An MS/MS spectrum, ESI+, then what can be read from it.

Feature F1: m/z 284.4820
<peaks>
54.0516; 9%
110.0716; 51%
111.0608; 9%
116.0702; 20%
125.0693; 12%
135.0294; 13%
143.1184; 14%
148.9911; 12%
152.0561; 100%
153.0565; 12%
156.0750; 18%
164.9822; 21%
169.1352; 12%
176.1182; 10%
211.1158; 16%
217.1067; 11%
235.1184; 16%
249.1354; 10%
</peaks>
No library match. No formula scored well. Retention time: 0.7 min.

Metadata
Organism listed for the study: Homo sapiens
Mass spectrometer: maXis
Preparation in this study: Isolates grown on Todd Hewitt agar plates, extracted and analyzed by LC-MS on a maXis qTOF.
Medium: Todd Hewitt agar
Material: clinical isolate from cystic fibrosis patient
Dataset: CF Strains Todd Hewitt Agar
Keywords: Cystic fibrosis, bacterial isolates
Accession: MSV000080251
